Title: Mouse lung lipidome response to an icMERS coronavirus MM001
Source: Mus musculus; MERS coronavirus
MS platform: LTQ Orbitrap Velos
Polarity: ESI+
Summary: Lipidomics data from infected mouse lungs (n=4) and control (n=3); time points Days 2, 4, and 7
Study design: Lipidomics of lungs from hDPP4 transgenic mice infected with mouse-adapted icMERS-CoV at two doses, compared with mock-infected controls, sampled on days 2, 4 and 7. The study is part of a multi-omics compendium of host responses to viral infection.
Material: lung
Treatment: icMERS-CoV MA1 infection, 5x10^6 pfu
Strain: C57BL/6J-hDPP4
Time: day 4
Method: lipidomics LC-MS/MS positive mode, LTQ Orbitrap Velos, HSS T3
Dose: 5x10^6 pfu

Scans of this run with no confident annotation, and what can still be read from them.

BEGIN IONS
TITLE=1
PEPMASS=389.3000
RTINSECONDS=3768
91.0543 8 C7H7+
93.0700 13 C7H9+
95.0856 17 C7H11+
105.0699 9 C8H9+
107.0856 11 C8H11+
109.1012 8 C8H13+
117.0699 3 C9H9+
119.0855 11 C9H11+
121.1012 15 C9H13+
123.1167 3 C9H15+
131.0855 5 C10H11+
133.1012 9 C10H13+
135.1167 9 C10H15+
145.1011 4 C11H13+
147.1167 5 C11H15+
149.1324 4 C11H17+
161.1323 3 C12H17+
175.1479 3 C13H19+
203.1789 4 C15H23+
297.2575 3 C22H33+ loss of C3H8O3
315.2686 2 C22H35O+ loss of C3H6O2
389.3049 100 C25H41O3+ precursor
END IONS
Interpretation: Tentative composition C25H41O3+.

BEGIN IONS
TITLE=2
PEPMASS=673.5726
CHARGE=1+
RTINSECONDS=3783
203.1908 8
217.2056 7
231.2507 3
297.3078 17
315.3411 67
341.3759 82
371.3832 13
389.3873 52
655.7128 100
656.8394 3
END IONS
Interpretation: Ion formula C43H77O5+; adduct and structure open. This scan alone may not settle the call. Much of the strong signal is not assigned to this ion.

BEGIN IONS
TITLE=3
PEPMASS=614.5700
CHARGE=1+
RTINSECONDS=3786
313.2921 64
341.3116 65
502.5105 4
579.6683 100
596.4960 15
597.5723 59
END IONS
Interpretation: Tentative composition C37H76NO5+.
